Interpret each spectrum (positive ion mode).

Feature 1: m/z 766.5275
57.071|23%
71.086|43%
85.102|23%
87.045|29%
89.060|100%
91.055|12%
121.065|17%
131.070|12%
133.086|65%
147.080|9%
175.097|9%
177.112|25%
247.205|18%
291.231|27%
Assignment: [M+NH4]+ of C39H72O13; a weak lead is CCCCCCCCCc1ccc(OCCOCCOCCOCCOCCOCCOCCOCCOCCOCCOCCOCCO)cc1 or something close to it. Retention time: 3.0 min.
Candidates for C39H72O13 [M+NH4]+, with the chance of each: CCCCCCCCCc1ccc(OCCOCCOCCOCCOCCOCCOCCOCCOCCOCCOCCOCCO)cc1: 0.33; CCCCCCC(C)(C)c1ccc(OCCOCCOCCOCCOCCOCCOCCOCCOCCOCCOCCOCCO)cc1: 0.04; not listed: 0.63

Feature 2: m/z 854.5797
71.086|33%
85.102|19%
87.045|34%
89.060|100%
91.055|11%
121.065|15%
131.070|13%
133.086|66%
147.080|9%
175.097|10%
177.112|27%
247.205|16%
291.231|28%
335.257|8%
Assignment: [M+NH4]+ of C43H80O15; a weak lead is CCCCCCCCCc1ccc(OCCOCCOCCOCCOCCOCCOCCOCCOCCOCCOCCOCCOCCOCCO)cc1 or something close to it. Class: Phenol ethers. Retention time: 3.0 min.
Candidates for C43H80O15 [M+NH4]+, with the chance of each: CCCCCCCCCc1ccc(OCCOCCOCCOCCOCCOCCOCCOCCOCCOCCOCCOCCOCCOCCO)cc1: 0.33; CCC(C)CCC(CC)c1ccc(OCCOCCOCCOCCOCCOCCOCCOCCOCCOCCOCCOCCOCCOCCO)cc1: 0.06; CCCCCCC(C)(C)c1ccc(OCCOCCOCCOCCOCCOCCOCCOCCOCCOCCOCCOCCOCCOCCO)cc1: 0.04; not listed: 0.57

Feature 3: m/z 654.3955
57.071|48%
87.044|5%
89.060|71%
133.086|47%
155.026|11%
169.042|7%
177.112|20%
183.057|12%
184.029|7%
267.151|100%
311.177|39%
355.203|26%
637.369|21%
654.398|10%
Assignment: Ion formula probably C31H61NO11P+. This ion alone may not settle the call. Retention time: 3.0 min.

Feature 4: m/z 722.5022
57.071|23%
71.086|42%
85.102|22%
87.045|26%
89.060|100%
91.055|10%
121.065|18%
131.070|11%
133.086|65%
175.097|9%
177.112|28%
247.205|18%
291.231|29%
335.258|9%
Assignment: [M+NH4]+ of C37H68O12; a weak lead is CCCCCCCCCc1ccc(OCCOCCOCCOCCOCCOCCOCCOCCOCCOCCOCCO)cc1 or something close to it. Class: Phenol ethers. Retention time: 3.0 min.
Candidates for C37H68O12 [M+NH4]+, with the chance of each: CCCCCCCCCc1ccc(OCCOCCOCCOCCOCCOCCOCCOCCOCCOCCOCCO)cc1: 0.37; CCCCCCC(C)(C)c1ccc(OCCOCCOCCOCCOCCOCCOCCOCCOCCOCCOCCO)cc1: 0.11; CCC(C)CCC(CC)c1ccc(OCCOCCOCCOCCOCCOCCOCCOCCOCCOCCOCCO)cc1: 0.06; not listed: 0.46

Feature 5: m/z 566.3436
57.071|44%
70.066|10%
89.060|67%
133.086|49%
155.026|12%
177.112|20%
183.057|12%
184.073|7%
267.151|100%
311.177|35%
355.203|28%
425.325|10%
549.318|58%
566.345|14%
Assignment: The ion is C27H53NO9P+. Class: Glycerophospholipids. This scan alone may not settle the call. Retention time: 3.0 min.

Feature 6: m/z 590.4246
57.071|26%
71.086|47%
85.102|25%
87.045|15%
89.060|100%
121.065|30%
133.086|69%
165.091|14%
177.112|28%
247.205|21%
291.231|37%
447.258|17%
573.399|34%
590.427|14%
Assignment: [M+NH4]+ of C31H56O9; a weak lead is CCCCCCCCCc1ccc(OCCOCCOCCOCCOCCOCCOCCOCCO)cc1 or something close to it. Class: Phenol ethers. Retention time: 3.0 min.
Candidates for C31H56O9 [M+NH4]+, with the chance of each: CCCCCCCCCc1ccc(OCCOCCOCCOCCOCCOCCOCCOCCO)cc1: 0.30; CCCCCCC(C)(C)c1ccc(OCCOCCOCCOCCOCCOCCOCCOCCO)cc1: 0.20; not listed: 0.50

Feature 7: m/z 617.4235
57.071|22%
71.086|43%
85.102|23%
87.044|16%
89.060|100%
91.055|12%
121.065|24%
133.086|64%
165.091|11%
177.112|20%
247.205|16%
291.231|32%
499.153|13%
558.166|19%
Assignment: Likely Nonoxynol-9, CCCCCCCCCc1ccc(OCCOCCOCCOCCOCCOCCOCCOCCOCCO)cc1 (C33H60O10, [M+H]+). Class: Phenol ethers. Retention time: 3.1 min.
Candidates for C33H60O10 [M+H]+, with the chance of each: Nonoxynol-9, CCCCCCCCCc1ccc(OCCOCCOCCOCCOCCOCCOCCOCCOCCO)cc1: 0.73; CCC(C)CC(C)(CC)c1ccc(OCCOCCOCCOCCOCCOCCOCCOCCOCCO)cc1: 0.04; not listed: 0.23

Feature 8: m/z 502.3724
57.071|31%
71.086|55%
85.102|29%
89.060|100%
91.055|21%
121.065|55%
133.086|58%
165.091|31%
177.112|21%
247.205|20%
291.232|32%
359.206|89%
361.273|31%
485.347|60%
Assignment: [M+NH4]+ of C27H48O7; a weak lead is CCCCCCCCCc1ccc(OCCOCCOCCOCCOCCOCCO)cc1 or something close to it. Class: Benzene and substituted derivatives. Retention time: 3.1 min.
Candidates for C27H48O7 [M+NH4]+, with the chance of each: CCCCCCC(C)(C)c1ccc(OCCOCCOCCOCCOCCOCCO)cc1: 0.21; CCCCCCCCCc1ccc(OCCOCCOCCOCCOCCOCCO)cc1: 0.14; not listed: 0.65

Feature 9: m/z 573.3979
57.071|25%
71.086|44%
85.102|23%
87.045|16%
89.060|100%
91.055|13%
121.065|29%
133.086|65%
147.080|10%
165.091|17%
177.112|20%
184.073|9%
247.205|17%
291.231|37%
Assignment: [M+H]+ of C31H56O9; a weak lead is CCCCCCCCCc1ccc(OCCOCCOCCOCCOCCOCCOCCOCCO)cc1 or something close to it. Class: Phenol ethers. Retention time: 3.1 min.
Candidates for C31H56O9 [M+H]+, with the chance of each: CCCCCCCCCc1ccc(OCCOCCOCCOCCOCCOCCOCCOCCO)cc1: 0.25; CCCCCCC(C)(C)c1ccc(OCCOCCOCCOCCOCCOCCOCCOCCO)cc1: 0.06; CCC(C)CCC(CC)c1ccc(OCCOCCOCCOCCOCCOCCOCCOCCO)cc1: 0.03; not listed: 0.66

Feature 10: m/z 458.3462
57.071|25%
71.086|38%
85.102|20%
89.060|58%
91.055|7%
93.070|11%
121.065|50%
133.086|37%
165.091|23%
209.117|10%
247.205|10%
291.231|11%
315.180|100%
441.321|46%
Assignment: [M+NH4]+ of C25H44O6; a weak lead is CCCCCCCCCc1ccc(OCCOCCOCCOCCOCCO)cc1 or something close to it. Class: Benzene and substituted derivatives. Retention time: 3.1 min.
Candidates for C25H44O6 [M+NH4]+, with the chance of each: CCCCCCC(C)(C)c1ccc(OCCOCCOCCOCCOCCO)cc1: 0.28; CCCCCCCCCc1ccc(OCCOCCOCCOCCOCCO)cc1: 0.14; not listed: 0.58

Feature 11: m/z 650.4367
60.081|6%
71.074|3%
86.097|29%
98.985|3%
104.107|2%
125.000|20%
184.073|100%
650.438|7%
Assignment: Likely the lipid PC 25:1;O (C33H65NO9P, [M]+). Retention time: 3.1 min.

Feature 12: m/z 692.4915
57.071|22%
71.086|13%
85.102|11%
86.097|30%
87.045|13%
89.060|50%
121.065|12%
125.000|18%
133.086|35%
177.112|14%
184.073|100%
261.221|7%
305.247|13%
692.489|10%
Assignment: Small ions: 89.060 C4H9O2+, 87.045 C4H7O2+, 86.097 C5H12N+, 85.102 C6H13+, 71.086 C5H11+, 57.071 C4H9+. Retention time: 3.1 min.

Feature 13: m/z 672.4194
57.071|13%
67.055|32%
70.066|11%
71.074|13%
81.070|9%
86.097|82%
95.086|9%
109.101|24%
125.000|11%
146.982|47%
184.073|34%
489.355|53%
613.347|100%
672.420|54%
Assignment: Tentatively the lipid PC 25:1;O (C33H64NO9P, [M+Na]+). Retention time: 3.1 min.

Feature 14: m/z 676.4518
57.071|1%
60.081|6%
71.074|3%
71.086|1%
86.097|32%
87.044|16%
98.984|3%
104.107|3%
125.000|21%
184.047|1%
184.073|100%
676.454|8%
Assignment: Ion formula probably C35H67NO9P+. Retention time: 3.1 min.

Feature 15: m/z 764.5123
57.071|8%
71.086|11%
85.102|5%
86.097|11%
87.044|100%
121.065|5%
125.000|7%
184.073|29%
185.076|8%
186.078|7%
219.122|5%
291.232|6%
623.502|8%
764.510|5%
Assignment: Ion formula probably C39H74NO13+. Retention time: 3.1 min.
Candidates for C39H70O13 [M+NH4]+, with the chance of each: CCCCCCCCCc1ccc(OCCOCCOCCOCCOCCOCCOCCOCCOCCOCCOCCOC(C)=O)cc1: 0.47; not listed: 0.53

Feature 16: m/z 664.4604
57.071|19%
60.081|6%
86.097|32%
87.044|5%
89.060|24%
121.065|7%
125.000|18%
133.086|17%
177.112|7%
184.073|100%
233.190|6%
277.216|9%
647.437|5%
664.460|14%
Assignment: Small ions: 89.060 C4H9O2+, 87.044 C4H7O2+, 86.097 C5H12N+, 60.081 C3H10N+, 57.071 C4H9+. Retention time: 3.1 min.

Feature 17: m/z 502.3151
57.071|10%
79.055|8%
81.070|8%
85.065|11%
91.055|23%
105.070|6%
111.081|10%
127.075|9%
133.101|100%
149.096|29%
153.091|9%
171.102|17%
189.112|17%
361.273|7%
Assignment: Likely CCCc1ccc(C2OC(C(O)CO)C3OC(c4ccc(CCC)cc4)OC(CCC)C3O2)cc1 (C29H40O6, [M+NH4]+). Class: Benzene and substituted derivatives. Retention time: 3.2 min.
Candidates for C29H40O6 [M+NH4]+, with the chance of each: CCCc1ccc(C2OC(C(O)CO)C3OC(c4ccc(CCC)cc4)OC(CCC)C3O2)cc1: 0.80; not listed: 0.20

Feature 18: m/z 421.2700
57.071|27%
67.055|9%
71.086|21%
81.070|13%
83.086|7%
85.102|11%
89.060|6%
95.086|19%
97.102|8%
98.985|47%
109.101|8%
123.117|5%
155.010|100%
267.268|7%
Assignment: Ion formula probably C21H42O6P+. Class: Glycerophospholipids. Retention time: 3.2 min.
Candidates for C21H41O6P [M+H]+, with the chance of each: CPA(18:0/0:0), CCCCCCCCCCCCCCCCCC(=O)OCC1COP(=O)(O)O1: 0.41; not listed: 0.59

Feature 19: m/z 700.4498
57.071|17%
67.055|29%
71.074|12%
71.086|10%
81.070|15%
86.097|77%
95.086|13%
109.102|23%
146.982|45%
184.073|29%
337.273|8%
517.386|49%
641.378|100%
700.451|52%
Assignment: Likely the lipid PC 27:1;O (C35H68NO9P, [M+Na]+). Retention time: 3.2 min.

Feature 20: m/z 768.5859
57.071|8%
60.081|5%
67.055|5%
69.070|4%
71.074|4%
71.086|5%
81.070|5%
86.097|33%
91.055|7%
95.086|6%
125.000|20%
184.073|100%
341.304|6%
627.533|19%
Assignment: Ion formula probably C44H83NO7P+. Class: Glycerophospholipids. Retention time: 3.2 min.

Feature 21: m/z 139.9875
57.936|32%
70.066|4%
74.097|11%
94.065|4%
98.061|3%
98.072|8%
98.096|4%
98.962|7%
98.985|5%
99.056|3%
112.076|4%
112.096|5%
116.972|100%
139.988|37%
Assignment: Reads as inorganic or metal-containing ion. Retention time: 3.2 min.

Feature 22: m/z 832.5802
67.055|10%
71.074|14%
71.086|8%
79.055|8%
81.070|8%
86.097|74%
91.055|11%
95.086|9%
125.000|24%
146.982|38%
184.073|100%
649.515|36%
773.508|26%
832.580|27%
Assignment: Ion formula probably C46H84NNaO8P+. Class: Glycerophospholipids. Retention time: 3.3 min.

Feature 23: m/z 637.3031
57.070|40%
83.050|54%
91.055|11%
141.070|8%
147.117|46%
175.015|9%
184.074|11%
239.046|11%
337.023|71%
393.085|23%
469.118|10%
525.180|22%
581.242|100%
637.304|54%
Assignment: Ion formula probably C33H51O8P2+. Retention time: 3.3 min.
Candidates for C33H50O8P2 [M+H]+, with the chance of each: CC(C)(C)c1ccc(OP2(=O)OCC3(CO2)COP(=O)(Oc2ccc(C(C)(C)C)cc2C(C)(C)C)OC3)c(C(C)(C)C)c1: 0.49; not listed: 0.51

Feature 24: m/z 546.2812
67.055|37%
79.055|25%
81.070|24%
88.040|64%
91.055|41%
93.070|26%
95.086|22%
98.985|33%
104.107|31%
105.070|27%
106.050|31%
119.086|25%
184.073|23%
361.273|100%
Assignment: Likely the lipid LPS 20:4 (C26H44NO9P, [M+H]+). Retention time: 3.3 min.

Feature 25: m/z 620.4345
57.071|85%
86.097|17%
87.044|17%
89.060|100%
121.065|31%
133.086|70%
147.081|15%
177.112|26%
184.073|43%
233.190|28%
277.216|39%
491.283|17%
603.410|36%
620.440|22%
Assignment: Tentative formulas, best first: C32H62NO10+ (93% of fragment height). Mass differences fit NH3 to 603.410. Small ions: 89.060 C4H9O2+, 87.044 C4H7O2+, 86.097 C5H12N+, 57.071 C4H9+. Retention time: 3.3 min.

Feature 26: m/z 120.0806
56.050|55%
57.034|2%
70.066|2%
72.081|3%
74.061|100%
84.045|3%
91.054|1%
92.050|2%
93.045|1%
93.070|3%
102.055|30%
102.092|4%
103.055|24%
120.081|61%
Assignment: The ion is C8H10N+. Retention time: 3.4 min.

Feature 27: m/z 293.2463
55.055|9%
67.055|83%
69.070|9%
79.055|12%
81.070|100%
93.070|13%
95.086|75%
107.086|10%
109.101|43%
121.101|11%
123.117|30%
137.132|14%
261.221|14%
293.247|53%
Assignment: Tentatively the lipid FA 18:3 methyl ester (C19H32O2, [M+H]+). Retention time: 3.4 min.

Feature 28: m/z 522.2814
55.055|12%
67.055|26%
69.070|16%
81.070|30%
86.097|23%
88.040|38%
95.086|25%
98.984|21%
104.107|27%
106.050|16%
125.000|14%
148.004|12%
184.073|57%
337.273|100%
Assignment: Likely the lipid LPS 18:2 (C24H44NO9P, [M+H]+). Retention time: 3.4 min.

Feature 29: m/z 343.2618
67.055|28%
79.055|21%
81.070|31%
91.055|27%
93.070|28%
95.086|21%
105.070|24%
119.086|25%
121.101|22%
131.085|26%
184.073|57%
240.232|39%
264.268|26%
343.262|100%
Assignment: Small ions: 131.085 C10H11+, 121.101 C9H13+, 119.086 C9H11+, 105.070 C8H9+, 93.070 C7H9+, 91.055 C7H7+, 81.070 C6H9+, 67.055 C5H7+. Retention time: 3.4 min.

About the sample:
Organism: Golden Syrian hamster
Acquired on: Q Exactive Plus
Study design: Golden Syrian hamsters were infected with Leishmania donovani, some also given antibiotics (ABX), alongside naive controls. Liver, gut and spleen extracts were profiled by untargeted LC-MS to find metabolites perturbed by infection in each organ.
Material: gut
Treatment: antibiotics
Method: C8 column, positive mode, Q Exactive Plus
Health: infected with Leishmania donovani
Dataset: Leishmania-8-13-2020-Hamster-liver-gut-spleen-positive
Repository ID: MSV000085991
